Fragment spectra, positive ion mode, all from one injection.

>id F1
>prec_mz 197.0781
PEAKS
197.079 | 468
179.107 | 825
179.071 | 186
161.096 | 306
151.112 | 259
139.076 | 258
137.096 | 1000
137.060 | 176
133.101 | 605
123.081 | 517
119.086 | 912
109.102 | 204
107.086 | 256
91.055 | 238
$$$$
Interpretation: Tentative composition C8H14NaO4+. Some main peaks are unassigned, so the spectrum may be mixed. It comes off at 10.4 min.

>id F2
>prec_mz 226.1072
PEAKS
226.108 | 1000 (C11H16NO4+ precursor)
191.107 | 193
180.101 | 615
167.107 | 701 (C10H15O2+ (loss of CHNO2))
167.071 | 117 (C9H11O3+ (loss of C2H5NO))
163.112 | 177
149.096 | 657 (C10H13O+ (loss of CH3NO3))
145.102 | 156
133.102 | 125 (C10H13+ (loss of CH3NO4))
121.102 | 197 (C9H13+)
120.089 | 131
119.086 | 235 (C9H11+)
107.086 | 130 (C8H11+)
72.082 | 176 (C4H10N+)
$$$$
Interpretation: Tentative composition C11H16NO4+. It comes off at 10.5 min.

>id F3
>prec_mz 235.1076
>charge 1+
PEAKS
235.108 | 1000 (C12H15N2O3+ precursor)
217.097 | 877 (C12H13N2O2+ (loss of H2O))
191.082 | 539 (C10H11N2O2+ (loss of C2H4O))
189.103 | 138 (C11H13N2O+ (loss of CH2O2))
147.092 | 70 (C9H11N2+ (loss of C3H4O3))
$$$$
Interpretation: [M+H]+ of C12H14N2O3; best candidate, uncertain: 4-(2-hydroxyethyl)-6,7-dimethyl-1H-quinoxaline-2,3-dione, Cc1cc2[nH]c(=O)c(=O)n(CCO)c2cc1C. It comes off at 10.4 min.
Candidates for C12H14N2O3 [M+H]+, with the chance of each: 0.56 4-(2-hydroxyethyl)-6,7-dimethyl-1H-quinoxaline-2,3-dione, Cc1cc2[nH]c(=O)c(=O)n(CCO)c2cc1C; 0.44 something else

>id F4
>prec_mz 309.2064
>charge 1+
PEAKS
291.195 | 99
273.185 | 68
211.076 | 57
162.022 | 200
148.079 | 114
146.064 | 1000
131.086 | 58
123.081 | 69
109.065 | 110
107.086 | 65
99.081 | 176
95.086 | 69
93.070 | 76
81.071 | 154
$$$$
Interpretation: Tentative composition C18H29O4+. Some main peaks are unassigned, so the spectrum may be mixed. It comes off at 10.4 min.

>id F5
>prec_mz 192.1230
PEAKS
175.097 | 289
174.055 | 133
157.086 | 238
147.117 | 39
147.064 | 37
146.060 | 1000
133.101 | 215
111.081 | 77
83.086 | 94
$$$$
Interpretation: Composition C8H18NO4+; not identified further. Some main peaks are unassigned, so the spectrum may be mixed. It comes off at 10.4 min.

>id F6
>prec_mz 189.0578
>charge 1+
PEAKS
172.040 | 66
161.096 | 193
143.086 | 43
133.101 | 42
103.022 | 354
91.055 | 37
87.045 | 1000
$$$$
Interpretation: Small ions: 87.045 C4H7O2+. Tentative formulas, best first: C8H13O3S+, score 0.31. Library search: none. It comes off at 10.4 min.

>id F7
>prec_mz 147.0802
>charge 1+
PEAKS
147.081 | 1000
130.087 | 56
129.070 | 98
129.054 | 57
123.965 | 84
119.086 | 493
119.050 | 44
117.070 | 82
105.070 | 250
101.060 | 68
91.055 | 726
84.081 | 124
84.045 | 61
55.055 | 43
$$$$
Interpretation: Losses from the precursor: H2O to 129.070, CO to 119.086, CH2O to 117.070, C2H2O to 105.070. Small ions: 129.070 C10H9+, 119.086 C9H11+, 117.070 C9H9+, 105.070 C8H9+, 91.055 C7H7+, 84.081 C5H10N+, 55.055 C4H7+. Possible markers: 91.055 (benzyl or tropylium), 84.081 (lysine or pipecolate immonium). No confident formula. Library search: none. It comes off at 10.4 min.

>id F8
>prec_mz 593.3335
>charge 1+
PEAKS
593.334 | 49 (C33H45N4O6+ precursor)
469.257 | 58
468.250 | 149 (C26H34N3O5+)
345.174 | 67
344.173 | 1000 (C19H24N2O4+•)
343.166 | 379 (C19H23N2O4+)
$$$$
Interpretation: Likely formula C33H44N4O6 ([M+H]+, ion C33H45N4O6+). It comes off at 10.4 min.
Candidates for C33H44N4O6 [M+H]+, with the chance of each: 0.16 CCC1=C(C)C(Cc2[nH]c(C=C3N=C(CC4NC(=O)C(C)C4CC)C(C)=C3CCC(=O)O)c(CCC(=O)O)c2C)NC1=O (in silico); 0.84 something else

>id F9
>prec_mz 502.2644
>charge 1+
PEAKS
243.123 | 171 (C12H19O5+)
225.112 | 1000 (C12H17O4+)
207.102 | 300 (C12H15O3+)
189.091 | 99 (C12H13O2+)
179.107 | 635 (C11H15O2+)
165.091 | 292 (C10H13O2+)
161.096 | 58 (C11H13O+)
119.086 | 68 (C9H11+)
$$$$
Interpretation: Tentative composition C24H40NO10+. Another ion of the same compound would help confirm this. It comes off at 10.3 min.

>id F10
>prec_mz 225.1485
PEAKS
207.102 | 67
189.091 | 118
179.107 | 606 (C11H15O2+ (loss of C2H6O))
165.091 | 444 (C10H13O2+ (loss of C3H8O))
163.112 | 36
161.096 | 471 (C11H13O+ (loss of C2H8O2))
147.080 | 99 (C10H11O+ (loss of C3H10O2))
137.096 | 291 (C9H13O+ (loss of C4H8O2))
133.101 | 259 (C10H13+ (loss of C3H8O3))
125.060 | 87 (C7H9O2+)
119.086 | 1000 (C9H11+)
117.070 | 80 (C9H9+)
107.086 | 52 (C8H11+)
91.055 | 90 (C7H7+)
$$$$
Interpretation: Likely formula C13H20O3 ([M+H]+, ion C13H21O3+). It comes off at 10.3 min.

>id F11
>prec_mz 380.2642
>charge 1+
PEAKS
291.196 | 1000 (C18H27O3+ (loss of H11NO4))
273.185 | 468
221.154 | 412
189.113 | 310 (C9H17O4+)
155.107 | 606 (C9H15O2+)
136.016 | 403 (C7H4O3+•)
123.081 | 408 (C8H11O+)
109.102 | 555 (C8H13+)
109.065 | 343 (C7H9O+)
107.086 | 451 (C8H11+)
97.065 | 523 (C6H9O+)
95.086 | 713 (C7H11+)
81.071 | 448 (C6H9+)
57.034 | 385 (C3H5O+)
$$$$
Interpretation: Likely formula C18H34O7 ([M+NH4]+, ion C18H38NO7+). It comes off at 10.3 min.

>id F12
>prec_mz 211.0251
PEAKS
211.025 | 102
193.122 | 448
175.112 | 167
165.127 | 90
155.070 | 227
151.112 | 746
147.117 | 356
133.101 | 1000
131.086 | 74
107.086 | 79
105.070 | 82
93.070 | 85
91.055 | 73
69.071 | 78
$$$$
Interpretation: No confident formula. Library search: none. It comes off at 10.3 min.

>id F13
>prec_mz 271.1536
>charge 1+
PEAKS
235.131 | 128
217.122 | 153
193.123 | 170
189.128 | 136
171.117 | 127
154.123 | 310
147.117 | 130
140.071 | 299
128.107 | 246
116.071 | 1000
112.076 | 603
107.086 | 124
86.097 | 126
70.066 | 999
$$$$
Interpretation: Losses from the precursor: 3 H2O to 217.122. Small ions: 147.117 C11H15+, 107.086 C8H11+, 86.097 C5H12N+, 70.066 C4H8N+. Possible markers: 70.066 (proline immonium). No confident formula. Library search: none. It comes off at 10.5 min.

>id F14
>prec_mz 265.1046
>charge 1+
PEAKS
265.105 | 1000 (C12H18NaO5+ precursor)
203.107 | 81
201.128 | 111
187.112 | 97
175.112 | 89
175.076 | 147 (C11H11O2+ (loss of CH7NaO3))
165.091 | 79 (C10H13O2+)
161.096 | 94 (C11H13O+)
159.117 | 91
137.046 | 189
135.081 | 160 (C9H11O+)
119.086 | 90 (C9H11+)
107.086 | 82 (C8H11+)
105.070 | 84 (C8H9+)
$$$$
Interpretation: Likely formula C12H18O5 ([M+Na]+, ion C12H18NaO5+). Another ion of the same compound would help confirm this. It comes off at 10.3 min.

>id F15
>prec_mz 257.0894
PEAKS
257.089 | 1000 (C12H14N2NaO3+ precursor)
239.110 | 58
238.108 | 87
221.118 | 85
203.107 | 56
193.123 | 72
175.112 | 77
147.117 | 67
133.101 | 59 (C10H13+)
116.071 | 743 (C5H10NO2+)
95.086 | 63 (C7H11+)
86.097 | 59
81.071 | 64 (C6H9+)
70.066 | 136 (C4H8N+)
$$$$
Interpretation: Likely formula C12H14N2O3 ([M+Na]+, ion C12H14N2NaO3+). Another ion of the same compound would help confirm this. It comes off at 10.5 min.

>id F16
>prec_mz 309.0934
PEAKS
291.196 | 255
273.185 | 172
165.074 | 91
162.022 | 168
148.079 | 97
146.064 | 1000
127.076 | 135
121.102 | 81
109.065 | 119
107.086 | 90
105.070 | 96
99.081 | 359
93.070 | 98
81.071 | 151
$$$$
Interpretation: Small ions: 121.102 C9H13+, 107.086 C8H11+, 105.070 C8H9+, 93.070 C7H9+, 81.071 C6H9+. Tentative formulas, best first: C11H21N2O4S2+, score 0.10. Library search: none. It comes off at 10.4 min.

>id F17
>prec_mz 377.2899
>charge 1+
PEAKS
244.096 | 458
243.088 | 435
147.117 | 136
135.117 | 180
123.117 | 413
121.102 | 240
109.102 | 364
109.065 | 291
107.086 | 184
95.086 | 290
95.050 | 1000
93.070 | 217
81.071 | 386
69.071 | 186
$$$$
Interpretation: Small ions: 147.117 C11H15+, 135.117 C10H15+, 123.117 C9H15+, 121.102 C9H13+, 109.102 C8H13+, 107.086 C8H11+, 95.086 C7H11+, 95.050 C6H7O+, 93.070 C7H9+, 81.071 C6H9+, 69.071 C5H9+. No confident formula. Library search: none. It comes off at 10.3 min.

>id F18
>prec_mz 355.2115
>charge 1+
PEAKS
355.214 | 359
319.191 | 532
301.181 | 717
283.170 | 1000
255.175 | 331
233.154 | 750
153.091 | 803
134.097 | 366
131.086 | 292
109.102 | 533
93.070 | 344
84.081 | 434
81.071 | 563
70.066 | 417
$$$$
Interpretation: Losses from the precursor: 2 H2O to 319.191, 3 H2O to 301.181. Small ions: 134.097 C9H12N+, 131.086 C10H11+, 109.102 C8H13+, 93.070 C7H9+, 84.081 C5H10N+, 81.071 C6H9+, 70.066 C4H8N+. Possible markers: 84.081 (lysine or pipecolate immonium), 70.066 (proline immonium). No confident formula. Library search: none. It comes off at 10.3 min.

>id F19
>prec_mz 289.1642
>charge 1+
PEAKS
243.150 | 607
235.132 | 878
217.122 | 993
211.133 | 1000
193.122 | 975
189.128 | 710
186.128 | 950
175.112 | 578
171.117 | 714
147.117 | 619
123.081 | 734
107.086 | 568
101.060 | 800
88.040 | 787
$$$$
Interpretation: Small ions: 107.086 C8H11+, 88.040 C3H6NO2+. No confident formula. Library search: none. It comes off at 10.5 min.

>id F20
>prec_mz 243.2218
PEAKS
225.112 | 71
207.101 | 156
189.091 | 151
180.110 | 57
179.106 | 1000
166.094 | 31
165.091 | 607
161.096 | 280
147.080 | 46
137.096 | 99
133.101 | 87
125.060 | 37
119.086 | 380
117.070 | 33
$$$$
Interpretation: No confident formula. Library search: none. It comes off at 10.4 min.

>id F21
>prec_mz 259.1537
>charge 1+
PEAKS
223.132 | 1000
205.123 | 436 (C13H17O2+ (loss of 3 H2O))
195.138 | 525 (C12H19O2+ (loss of CH2O2 + H2O))
179.107 | 128 (C11H15O2+ (loss of C2H8O3))
177.128 | 653 (C12H17O+ (loss of CH6O4))
159.117 | 296 (C12H15+)
149.133 | 234 (C11H17+)
139.076 | 187 (C8H11O2+)
137.096 | 166 (C9H13O+)
135.117 | 186 (C10H15+)
123.117 | 160 (C9H15+)
123.081 | 231 (C8H11O+)
121.102 | 158 (C9H13+)
107.086 | 153 (C8H11+)
$$$$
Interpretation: Likely formula C13H22O5 ([M+H]+, ion C13H23O5+). It comes off at 10.5 min.

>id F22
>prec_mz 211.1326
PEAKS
193.159 | 85
193.122 | 62 (C12H17O2+ (loss of H2O))
193.086 | 138
175.148 | 1000
165.091 | 62 (C10H13O2+ (loss of C2H6O))
149.060 | 62 (C9H9O2+ (loss of C3H10O))
147.117 | 69 (C11H15+ (loss of CH2O2 + H2O))
135.117 | 187 (C10H15+ (loss of C2H4O3))
133.101 | 668 (C10H13+ (loss of C2H6O3))
119.086 | 399 (C9H11+ (loss of C3H8O3))
105.070 | 79 (C8H9+)
99.081 | 204 (C6H11O+)
95.086 | 153 (C7H11+)
81.070 | 76 (C6H9+)
$$$$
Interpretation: Likely formula C12H18O3 ([M+H]+, ion C12H19O3+). It comes off at 10.5 min.

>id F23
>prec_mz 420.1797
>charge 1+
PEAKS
295.144 | 30
255.117 | 105 (C12H19N2O2S+)
227.122 | 43 (C11H19N2OS+)
180.102 | 59 (C10H14NO2+)
148.061 | 165 (C5H10NO4+)
130.050 | 67 (C5H8NO3+)
104.053 | 51 (C4H10NS+)
102.056 | 47 (C4H8NO2+)
86.097 | 1000 (C5H12N+)
84.045 | 39
$$$$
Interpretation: Likely formula C17H29N3O7S ([M+H]+, ion C17H30N3O7S+). It comes off at 10.5 min.
Candidates for C17H29N3O7S [M+H]+, with the chance of each: 0.49 CSCCC(NC=O)C(=O)NC(CC(C)C)C(=O)NC(CCC(=O)O)C(=O)O; 0.51 something else

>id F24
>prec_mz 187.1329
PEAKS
151.112 | 266 (C10H15O+ (loss of 2 H2O))
141.111 | 1000
141.093 | 207
140.107 | 799
133.101 | 331 (C10H13+ (loss of 3 H2O))
123.117 | 407 (C9H15+ (loss of CH2O2 + H2O))
123.081 | 389 (C8H11O+ (loss of C2H8O2))
109.102 | 495 (C8H13+ (loss of C2H6O3))
109.065 | 433 (C7H9O+ (loss of C3H10O2))
95.086 | 337 (C7H11+ (loss of C3H8O3))
85.065 | 367 (C5H9O+)
81.071 | 806 (C6H9+)
71.050 | 250 (C4H7O+)
67.055 | 397 (C5H7+)
$$$$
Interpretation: Likely formula C10H18O3 ([M+H]+, ion C10H19O3+). It comes off at 10.4 min.

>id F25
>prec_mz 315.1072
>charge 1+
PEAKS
251.092 | 166 (C13H15O5+ (loss of CH2O2 + H2O))
226.082 | 43
225.076 | 1000 (C11H13O5+ (loss of C3H6O3))
209.081 | 160 (C11H13O4+)
207.066 | 46 (C11H11O4+)
193.086 | 41 (C11H13O3+)
179.071 | 195 (C10H11O3+)
165.055 | 42 (C9H9O3+)
156.102 | 75
151.076 | 54 (C9H11O2+)
137.060 | 37
70.066 | 79
$$$$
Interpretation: Tentative composition C14H19O8+. It comes off at 10.3 min.

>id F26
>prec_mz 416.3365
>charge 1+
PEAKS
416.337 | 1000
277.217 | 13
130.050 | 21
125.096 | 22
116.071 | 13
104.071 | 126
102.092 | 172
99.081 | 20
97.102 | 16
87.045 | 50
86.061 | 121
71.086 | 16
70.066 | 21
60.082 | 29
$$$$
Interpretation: Tentative formulas, best first: C23H46NO5+, score 0.81. Assuming C23H46NO5+: main product ions: 130.050 C5H8NO3+, 125.096 C8H13O+, 116.071 C5H10NO2+, 104.071 C4H10NO2+, 102.092 C5H12NO+, 99.081 C6H11O+, 97.102 C7H13+, 87.045 C4H7O2+, 86.061 C4H8NO+, 71.086 C5H11+, 70.066 C4H8N+, 60.082 C3H10N+. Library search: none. It comes off at 10.4 min.

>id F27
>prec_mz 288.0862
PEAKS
271.145 | 131
270.170 | 103
252.160 | 114
244.181 | 96
243.150 | 206
186.128 | 242
149.060 | 166 (C9H9O2+)
144.102 | 156
140.034 | 1000 (C6H6NO3+)
131.049 | 734 (C9H7O+)
107.050 | 206 (C7H7O+)
103.055 | 346 (C8H7+)
88.040 | 249 (C3H6NO2+)
62.061 | 72
$$$$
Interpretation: Likely formula C15H13NO5 ([M+H]+, ion C15H14NO5+). A better scan would help confirm this. It comes off at 10.4 min.
Candidates for C15H13NO5 [M+H]+, with the chance of each: 0.13 O=C(OC(Cc1ccccc1)C(=O)O)c1cccnc1O (in silico); 0.08 O=C(O)c1ccc(=O)n(C(Cc2ccccc2)C(=O)O)c1; 0.79 something else

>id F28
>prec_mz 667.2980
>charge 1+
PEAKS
510.225 | 88 (C27H32N3O7+)
478.199 | 152 (C26H28N3O6+)
458.172 | 58 (C26H24N3O5+)
452.219 | 186 (C25H30N3O5+)
371.161 | 68 (C20H23N2O5+)
370.153 | 75 (C17H24NO8+)
369.145 | 259 (C20H21N2O5+)
339.134 | 147 (C19H19N2O4+)
338.127 | 343 (C16H20NO7+)
337.119 | 1000 (C19H17N2O4+)
313.120 | 74 (C17H17N2O4+)
311.140 | 188 (C18H19N2O3+)
166.087 | 138 (C9H12NO2+)
140.071 | 98 (C7H10NO2+)
$$$$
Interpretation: Likely formula C34H42N4O10 ([M+H]+, ion C34H43N4O10+). It comes off at 10.3 min.

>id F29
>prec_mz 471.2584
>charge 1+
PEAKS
229.143 | 53 (C12H21O4+)
225.112 | 101 (C12H17O4+)
211.133 | 1000 (C12H19O3+)
207.102 | 62 (C12H15O3+)
193.123 | 510 (C12H17O2+)
179.107 | 198 (C11H15O2+)
175.112 | 108 (C12H15O+)
165.091 | 104 (C10H13O2+)
155.070 | 121 (C8H11O3+)
151.112 | 438 (C10H15O+)
147.117 | 89 (C11H15+)
133.101 | 433 (C10H13+)
119.086 | 44 (C9H11+)
84.081 | 56
$$$$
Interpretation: Tentative composition C24H39O9+. It comes off at 10.4 min.

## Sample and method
Organism: Mus musculus
MS platform: Q-Exactive
Study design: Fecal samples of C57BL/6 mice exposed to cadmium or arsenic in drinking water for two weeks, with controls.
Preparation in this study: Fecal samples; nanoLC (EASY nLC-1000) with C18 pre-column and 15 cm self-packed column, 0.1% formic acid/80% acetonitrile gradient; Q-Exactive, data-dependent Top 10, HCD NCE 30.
Medium: drinking water
Time: 2 weeks exposure
Method: nanoLC Q-Exactive positive DDA
Strain: C57BL/6
Material: feces
Project: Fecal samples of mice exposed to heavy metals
